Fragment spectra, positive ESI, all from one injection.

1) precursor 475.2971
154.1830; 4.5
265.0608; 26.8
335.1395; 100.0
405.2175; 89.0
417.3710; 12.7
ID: Tentative composition C28H44O4P+. Class: Organic phosphoric acids and derivatives. Observed at 673 s.

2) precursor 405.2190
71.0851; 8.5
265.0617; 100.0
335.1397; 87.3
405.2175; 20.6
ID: C23H34O4P+; most likely C23H33O4P as [M+H]+. No structure assigned. Class: Organic phosphoric acids and derivatives. Observed at 676 s.
Ranked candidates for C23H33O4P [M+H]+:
CCC(C)(C)c1ccc(OP(=O)(OC)Oc2ccc(C(C)(C)CC)cc2)cc1 (in silico): 17%
none of these: 83%

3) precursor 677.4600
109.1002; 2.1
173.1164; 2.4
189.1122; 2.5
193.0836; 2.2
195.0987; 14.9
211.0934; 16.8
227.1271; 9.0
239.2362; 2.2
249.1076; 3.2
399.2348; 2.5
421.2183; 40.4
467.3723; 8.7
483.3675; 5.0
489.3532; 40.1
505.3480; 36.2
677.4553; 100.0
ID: Tentative composition C37H66NaO9+. Observed at 681 s.

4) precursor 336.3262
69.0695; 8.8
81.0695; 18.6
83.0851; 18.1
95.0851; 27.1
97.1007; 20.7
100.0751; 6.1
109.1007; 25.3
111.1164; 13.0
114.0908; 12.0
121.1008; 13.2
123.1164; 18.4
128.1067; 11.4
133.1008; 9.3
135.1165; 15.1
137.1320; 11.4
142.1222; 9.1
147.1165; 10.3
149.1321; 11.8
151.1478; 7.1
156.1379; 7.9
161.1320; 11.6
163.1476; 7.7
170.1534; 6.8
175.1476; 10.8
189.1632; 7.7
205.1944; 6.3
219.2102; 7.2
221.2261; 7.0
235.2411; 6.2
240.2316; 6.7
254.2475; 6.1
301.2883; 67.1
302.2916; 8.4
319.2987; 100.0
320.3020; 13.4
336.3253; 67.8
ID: Precursor loses NH3 to 319.2987, H2O + NH3 to 301.2883. Tentatively the lipid FA 22:2 amide (C22H41NO, [M+H]+). Observed at 686 s.

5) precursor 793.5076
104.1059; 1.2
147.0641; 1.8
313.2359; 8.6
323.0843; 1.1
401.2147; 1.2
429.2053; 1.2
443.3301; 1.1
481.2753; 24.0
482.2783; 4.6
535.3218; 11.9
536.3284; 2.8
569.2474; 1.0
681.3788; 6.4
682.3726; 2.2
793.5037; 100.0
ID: Tentative composition C42H74NaO12+. Observed at 686 s.
Ranked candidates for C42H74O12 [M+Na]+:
CCCCC(CC)COC(=O)CCCCC(=O)OCC(C)COC(=O)CCCCC(=O)OCC(C)COC(=O)CCCCC(=O)OCC(CC)CCCC (in silico): 11%
none of these: 89%

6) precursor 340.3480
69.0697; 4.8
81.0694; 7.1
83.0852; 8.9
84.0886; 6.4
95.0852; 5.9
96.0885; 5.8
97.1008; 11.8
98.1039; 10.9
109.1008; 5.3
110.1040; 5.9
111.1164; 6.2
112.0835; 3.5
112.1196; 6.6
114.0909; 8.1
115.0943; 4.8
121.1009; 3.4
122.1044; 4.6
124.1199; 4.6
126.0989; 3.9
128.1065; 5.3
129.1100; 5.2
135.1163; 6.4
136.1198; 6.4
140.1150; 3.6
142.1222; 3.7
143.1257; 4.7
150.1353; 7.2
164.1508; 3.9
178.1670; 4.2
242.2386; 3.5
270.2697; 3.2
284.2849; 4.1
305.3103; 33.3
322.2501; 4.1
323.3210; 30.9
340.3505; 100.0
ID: Precursor loses NH3 to 323.3210, H2O + NH3 to 305.3103, C4H8 to 284.2849. Tentative composition C22H44NO+. The selected precursor is its M+2 isotope peak. Observed at 692 s.

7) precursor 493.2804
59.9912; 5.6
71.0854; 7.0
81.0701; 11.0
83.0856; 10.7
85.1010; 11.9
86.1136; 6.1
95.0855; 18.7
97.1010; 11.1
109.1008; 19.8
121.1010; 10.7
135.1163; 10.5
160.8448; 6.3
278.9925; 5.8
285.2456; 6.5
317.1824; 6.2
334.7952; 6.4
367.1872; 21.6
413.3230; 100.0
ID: Precursor loses SO3 to 413.3230. Tentative composition C22H46NaO8S+. Observed at 699 s.
Ranked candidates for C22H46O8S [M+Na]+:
CCCCCCCCCCCCCCOCCOCCOCCOCCOS(=O)(=O)O: 17%
CCCCCCCCCCCCCCCCOCC(O)COCC(O)COS(=O)(=O)O (in silico): 3%
none of these: 80%

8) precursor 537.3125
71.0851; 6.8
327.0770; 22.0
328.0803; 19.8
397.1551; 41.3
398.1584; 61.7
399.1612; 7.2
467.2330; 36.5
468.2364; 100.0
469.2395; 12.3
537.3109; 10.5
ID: Tentative composition C33H46O4P+. Some main peaks are unassigned, so the spectrum may be mixed. Observed at 700 s.

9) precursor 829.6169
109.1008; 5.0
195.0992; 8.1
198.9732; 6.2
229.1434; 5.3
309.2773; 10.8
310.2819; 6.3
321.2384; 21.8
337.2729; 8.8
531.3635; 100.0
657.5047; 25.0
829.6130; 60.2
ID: Tentative composition C48H86NaO9+. Observed at 711 s.

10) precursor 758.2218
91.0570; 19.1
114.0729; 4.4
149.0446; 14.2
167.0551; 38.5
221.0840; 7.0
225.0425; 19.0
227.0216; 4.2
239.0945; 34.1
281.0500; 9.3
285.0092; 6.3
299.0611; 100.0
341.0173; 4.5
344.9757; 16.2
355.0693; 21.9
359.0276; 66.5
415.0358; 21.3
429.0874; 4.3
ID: Reads as siloxane background ion. Observed at 712 s.

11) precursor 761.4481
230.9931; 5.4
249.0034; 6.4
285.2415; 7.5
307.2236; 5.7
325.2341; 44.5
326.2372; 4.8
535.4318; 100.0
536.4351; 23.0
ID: Tentatively the lipid SQDG 28:0 (C37H70O12S, [M+Na]+). Observed at 717 s.

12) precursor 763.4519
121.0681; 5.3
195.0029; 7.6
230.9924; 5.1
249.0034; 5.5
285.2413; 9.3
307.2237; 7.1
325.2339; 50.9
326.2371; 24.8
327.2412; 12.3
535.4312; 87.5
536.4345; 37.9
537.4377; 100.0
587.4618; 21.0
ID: Tentative composition C37H70NaO12S+. The selected precursor is its M+2 isotope peak. Observed at 725 s.

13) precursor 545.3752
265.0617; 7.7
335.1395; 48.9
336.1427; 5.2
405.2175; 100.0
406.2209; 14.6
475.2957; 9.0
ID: C33H54O4P+; most likely C33H53O4P as [M+H]+. No structure assigned. Observed at 734 s.
Ranked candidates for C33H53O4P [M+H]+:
CCC(C)(C)c1ccc(OP(=O)(OC)Oc2ccc(C(C)(C)CC)cc2C(C)(C)CC)c(C(C)(C)CC)c1 (in silico): 17%
none of these: 83%

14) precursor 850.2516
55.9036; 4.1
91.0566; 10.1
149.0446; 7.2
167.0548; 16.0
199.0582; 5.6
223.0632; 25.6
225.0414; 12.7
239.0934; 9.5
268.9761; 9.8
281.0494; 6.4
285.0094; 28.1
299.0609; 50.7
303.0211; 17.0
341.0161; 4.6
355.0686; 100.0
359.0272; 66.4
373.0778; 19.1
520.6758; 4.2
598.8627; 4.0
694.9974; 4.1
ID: Reads as siloxane background ion. Observed at 740 s.

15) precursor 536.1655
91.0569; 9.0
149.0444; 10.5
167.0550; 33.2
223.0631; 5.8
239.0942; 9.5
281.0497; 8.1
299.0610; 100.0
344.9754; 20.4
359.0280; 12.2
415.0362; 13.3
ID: Reads as siloxane background ion. Observed at 760 s.

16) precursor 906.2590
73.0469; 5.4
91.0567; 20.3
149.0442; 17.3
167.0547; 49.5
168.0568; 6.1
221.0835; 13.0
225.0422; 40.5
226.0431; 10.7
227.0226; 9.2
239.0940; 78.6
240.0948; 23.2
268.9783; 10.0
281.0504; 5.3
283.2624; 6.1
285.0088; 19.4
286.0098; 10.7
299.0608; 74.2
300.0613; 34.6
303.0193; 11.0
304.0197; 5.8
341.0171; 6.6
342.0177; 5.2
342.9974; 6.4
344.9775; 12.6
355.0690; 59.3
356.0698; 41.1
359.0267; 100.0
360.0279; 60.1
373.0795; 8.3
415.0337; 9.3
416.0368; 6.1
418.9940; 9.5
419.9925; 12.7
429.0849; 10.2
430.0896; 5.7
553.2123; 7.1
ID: Reads as siloxane background ion. Observed at 761 s.

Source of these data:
Source given for the study: environmental samples
MS platform: LTQ Orbitrap Elite
This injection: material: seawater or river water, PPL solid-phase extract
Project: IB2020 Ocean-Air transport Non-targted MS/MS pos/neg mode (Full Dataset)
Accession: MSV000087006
